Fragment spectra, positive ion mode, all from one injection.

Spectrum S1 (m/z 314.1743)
314.1758 85 C19H24NO3+ (precursor)
297.1885 11
296.1647 27 C19H22NO2+ loss of H2O
286.1802 69 C18H24NO2+ loss of CO
273.0758 77
269.1898 12
170.0448 100
163.1481 58 C12H19+
161.1325 14 C12H17+
159.1168 11 C12H15+
149.0597 18 C9H9O2+
147.1169 25 C11H15+
138.0550 18 C7H8NO2+
133.1012 12 C10H13+
126.0550 29 C6H8NO2+
107.0856 19 C8H11+
105.0699 11 C8H9+
81.0699 22 C6H9+
Result: Composition C19H24NO3+; not identified further. Confidence 0.95. It comes off at 5.5 min.

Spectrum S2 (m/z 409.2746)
409.2732 94 C27H37O3+ (precursor)
391.2627 21 C27H35O2+ loss of H2O
297.2212 33 C21H29O+
295.2055 17 C21H27O+
268.1777 13
267.1743 100 C19H23O+
249.1637 17 C19H21+
209.1326 9 C16H17+
171.1168 7 C13H15+
143.0856 23 C11H11+
133.1013 7 C10H13+
123.0804 8 C8H11O+
119.0855 7 C9H11+
113.0597 36 C6H9O2+
97.0648 7 C6H9O+
95.0855 7 C7H11+
85.0648 62 C5H9O+
67.0544 15 C5H7+
Result: Ion formula probably C27H37O3+. Confidence 0.55. It comes off at 5.6 min.

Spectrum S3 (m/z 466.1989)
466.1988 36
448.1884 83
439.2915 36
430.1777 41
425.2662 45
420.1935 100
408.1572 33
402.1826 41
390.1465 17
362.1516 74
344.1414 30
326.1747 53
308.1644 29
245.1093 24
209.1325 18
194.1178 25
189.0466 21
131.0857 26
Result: Candidate ion formulas, none certain: C23H33NO7P+, score 0.75. If right, neutral C23H32NO7P, [M+H]+. If C23H33NO7P+: assigned ions: 448.1884 C23H31NO6P+, 430.1777 C23H29NO5P+, 420.1935 C22H31NO5P+, 408.1572 C20H27NO6P+, 402.1826 C22H29NO4P+, 390.1465 C20H25NO5P+, 362.1516 C19H25NO4P+, 344.1414 C19H23NO3P+, 326.1747 C20H24NO3+, 308.1644 C20H22NO2+, 209.1325 C16H17+, 194.1178 C11H16NO2+, 131.0857 C10H11+. Mass differences fit H2O to 448.1884, 2 H2O to 430.1777, CH2O2 to 420.1935, CH2O2 + H2O to 402.1826. It comes off at 5.6 min.

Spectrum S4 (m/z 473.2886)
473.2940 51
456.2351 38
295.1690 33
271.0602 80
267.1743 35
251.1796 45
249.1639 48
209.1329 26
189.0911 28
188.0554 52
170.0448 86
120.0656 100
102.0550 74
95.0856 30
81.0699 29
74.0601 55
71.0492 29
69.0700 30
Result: Small ions: 170.0448 C7H8NO4+, 120.0656 C4H10NO3+, 102.0550 C4H8NO2+, 95.0856 C7H11+, 81.0699 C6H9+, 74.0601 C3H8NO+, 71.0492 C4H7O+, 69.0700 C5H9+. It comes off at 5.4 min.

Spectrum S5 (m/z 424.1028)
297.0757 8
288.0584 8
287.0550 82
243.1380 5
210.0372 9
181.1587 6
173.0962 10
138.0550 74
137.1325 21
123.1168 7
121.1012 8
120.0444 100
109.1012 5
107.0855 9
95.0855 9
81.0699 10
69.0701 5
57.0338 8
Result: Candidate ion formulas, none certain: C22H18NO8+, score 0.83; C14H22N3O10S+, score 0.09. If C22H18NO8+: main product ions: 297.0757 C17H13O5+, 287.0550 C15H11O6+, 173.0962 C12H13O+, 138.0550 C7H8NO2+, 120.0444 C7H6NO+, 107.0855 C8H11+, 81.0699 C6H9+, 69.0701 C5H9+, 57.0338 C3H5O+. It comes off at 5.4 min.

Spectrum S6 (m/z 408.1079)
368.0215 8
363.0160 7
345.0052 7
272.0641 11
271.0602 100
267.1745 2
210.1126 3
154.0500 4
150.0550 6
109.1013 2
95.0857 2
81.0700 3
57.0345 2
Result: Candidate ion formulas, none certain: C22H18NO7+, score 0.76. If right, neutral C22H17NO7, [M+H]+. If C22H18NO7+: peaks explained: 271.0602 C15H11O5+, 154.0500 C7H8NO3+, 150.0550 C8H8NO2+. It comes off at 5.5 min.

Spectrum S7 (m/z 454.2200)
454.2199 42 C24H33NNaO6+ (precursor)
368.2549 14
283.1653 8
271.1653 8
255.1704 7
212.1280 9 C11H18NO3+
195.1210 16
194.1175 100 C11H16NO2+
186.1125 8 C9H16NO3+
184.1332 8 C10H18NO2+
175.1077 12
166.1226 20 C10H16NO+
157.0971 35
142.0475 29 C4H9NNaO3+
126.1277 14 C8H16N+
70.0652 27 C4H8N+
69.0699 6 C5H9+
58.0654 39 C3H8N+
Result: Ion C24H33NNaO6+, likely [M+Na]+ of C24H33NO6; structure open. This scan alone may not settle the call. Confidence 0.92. It comes off at 5.5 min.

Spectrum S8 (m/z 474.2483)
474.2452 24 C24H37NNaO7+ (precursor)
456.2355 35 C24H35NNaO6+ loss of H2O
396.2167 17 C24H30NO4+ loss of H7NaO3
355.1897 21 C22H27O4+
295.1691 33
277.1587 21
267.1744 28 C19H23O+
251.1793 37 C19H23+
249.1638 41 C19H21+
209.1327 20 C16H17+
188.0553 58 C7H10NO5+
170.0448 87 C7H8NO4+
120.0656 100 C4H10NO3+
102.0550 79 C4H8NO2+
95.0855 17 C7H11+
81.0699 20 C6H9+
74.0601 59 C3H8NO+
56.0498 20 C3H6N+
Result: Ion formula probably C24H37NNaO7+. This ion alone may not settle the call. Confidence 0.53. It comes off at 5.5 min.

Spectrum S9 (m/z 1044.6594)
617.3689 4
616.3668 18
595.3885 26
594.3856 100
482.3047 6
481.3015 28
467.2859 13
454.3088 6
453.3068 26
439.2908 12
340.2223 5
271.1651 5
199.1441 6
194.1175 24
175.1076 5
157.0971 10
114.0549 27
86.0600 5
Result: Small ions: 157.0971 C7H13N2O2+, 114.0549 C5H8NO2+. It comes off at 5.5 min.

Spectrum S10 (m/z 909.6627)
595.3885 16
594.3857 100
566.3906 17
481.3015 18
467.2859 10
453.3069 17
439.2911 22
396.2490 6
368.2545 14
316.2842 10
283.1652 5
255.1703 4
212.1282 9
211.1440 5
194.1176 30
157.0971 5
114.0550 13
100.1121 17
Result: Small ions: 157.0971 C7H13N2O2+, 114.0550 C5H8NO2+, 100.1121 C6H14N+. It comes off at 5.6 min.

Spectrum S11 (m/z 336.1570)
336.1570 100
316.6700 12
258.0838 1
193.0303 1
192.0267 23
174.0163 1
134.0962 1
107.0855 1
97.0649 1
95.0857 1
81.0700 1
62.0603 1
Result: Composition C19H23NNaO3+; not identified further. This ion alone may not settle the call. It comes off at 5.6 min.

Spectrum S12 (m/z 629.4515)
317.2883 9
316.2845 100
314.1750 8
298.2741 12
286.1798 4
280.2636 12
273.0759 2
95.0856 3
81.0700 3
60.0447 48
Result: Candidate ion formulas, none certain: C37H61N2O6+, score 0.27. Small ions: 60.0447 C2H6NO+. It comes off at 5.6 min.

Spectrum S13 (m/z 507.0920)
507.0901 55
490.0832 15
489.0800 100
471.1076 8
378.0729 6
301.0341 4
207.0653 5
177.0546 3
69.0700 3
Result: Ion formula probably C26H19O11+. It comes off at 5.4 min.

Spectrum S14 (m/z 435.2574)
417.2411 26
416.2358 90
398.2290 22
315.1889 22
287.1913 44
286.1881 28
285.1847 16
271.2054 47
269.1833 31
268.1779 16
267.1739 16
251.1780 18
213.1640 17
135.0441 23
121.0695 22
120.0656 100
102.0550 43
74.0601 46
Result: Small ions: 120.0656 C4H10NO3+, 102.0550 C4H8NO2+, 74.0601 C3H8NO+. It comes off at 5.5 min.

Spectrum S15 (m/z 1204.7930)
595.3884 15
594.3854 100
482.3041 3
481.3013 29
467.2857 14
454.3094 3
453.3066 27
439.2909 12
368.2543 3
340.2226 5 C17H30N3O4+
271.1650 5 C13H23N2O4+
212.1280 3
199.1441 5 C10H19N2O2+
194.1175 22 C11H16NO2+
175.1076 4
157.0970 8 C7H13N2O2+
114.0549 21 C5H8NO2+
86.0600 5 C4H8NO+
Result: Ion C60H106N11O14+, likely [2M+NH4]+ of C30H51N5O7; structure open. This ion alone may not settle the call. Confidence 0.75. It comes off at 5.5 min.

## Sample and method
Source: Alternaria
Mass spectrometer: Q Exactive
Material: fungal culture extract
Method: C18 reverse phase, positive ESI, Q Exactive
Extract: ethyl acetate
Time: 3 weeks
Dataset: Chemical and Genetic Fungal Diversity
MassIVE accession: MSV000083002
